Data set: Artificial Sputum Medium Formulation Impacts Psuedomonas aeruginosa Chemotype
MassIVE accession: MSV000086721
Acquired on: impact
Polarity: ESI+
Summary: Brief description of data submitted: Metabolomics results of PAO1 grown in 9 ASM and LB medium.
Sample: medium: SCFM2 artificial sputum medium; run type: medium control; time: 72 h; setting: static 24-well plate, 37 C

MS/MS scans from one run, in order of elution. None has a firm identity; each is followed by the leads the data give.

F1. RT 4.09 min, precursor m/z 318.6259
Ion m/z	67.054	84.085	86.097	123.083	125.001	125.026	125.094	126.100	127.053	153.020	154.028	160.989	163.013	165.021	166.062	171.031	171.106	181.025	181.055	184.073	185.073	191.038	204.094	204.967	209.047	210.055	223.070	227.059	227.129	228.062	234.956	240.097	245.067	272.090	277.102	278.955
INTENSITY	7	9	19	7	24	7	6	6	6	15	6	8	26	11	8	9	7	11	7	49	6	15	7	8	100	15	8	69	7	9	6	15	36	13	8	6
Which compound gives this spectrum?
No formula scored well. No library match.

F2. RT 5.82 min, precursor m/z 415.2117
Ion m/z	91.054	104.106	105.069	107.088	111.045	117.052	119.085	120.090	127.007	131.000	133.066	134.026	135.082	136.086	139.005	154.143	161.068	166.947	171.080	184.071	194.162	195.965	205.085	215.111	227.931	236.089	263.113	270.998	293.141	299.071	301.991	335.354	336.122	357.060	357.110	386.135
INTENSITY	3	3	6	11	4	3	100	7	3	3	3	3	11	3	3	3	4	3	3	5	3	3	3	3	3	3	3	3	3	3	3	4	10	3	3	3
annotation	-	-	C8H9+	-	-	-	C9H11+	-	-	-	-	-	-	-	-	-	-	-	-	-	-	-	-	-	-	-	-	-	-	-	-	-	-	-	-	-
What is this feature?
Ion C24H31O6+, likely [M+H]+ of C24H30O6; structure open. Confidence 0.78.

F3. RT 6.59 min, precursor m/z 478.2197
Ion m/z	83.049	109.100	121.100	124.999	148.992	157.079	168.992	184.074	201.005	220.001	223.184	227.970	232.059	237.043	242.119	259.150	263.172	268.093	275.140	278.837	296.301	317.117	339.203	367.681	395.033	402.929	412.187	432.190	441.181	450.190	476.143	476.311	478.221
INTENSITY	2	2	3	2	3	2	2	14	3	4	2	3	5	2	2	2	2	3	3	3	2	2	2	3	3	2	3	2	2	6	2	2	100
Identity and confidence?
Neutral losses: C2H4 to 450.190, C8H13NO5 to 275.140. No formula scored well. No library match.

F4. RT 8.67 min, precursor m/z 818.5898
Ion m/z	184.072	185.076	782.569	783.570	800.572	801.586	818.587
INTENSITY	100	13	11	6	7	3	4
annotation	C5H15NO4P+	-	C44H81NO8P+	-	C44H83NO9P+	-	-
Identity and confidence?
Likely the lipid PC 36:2;O2 (C44H84NO10P, [M+H]+). Confidence 0.79.
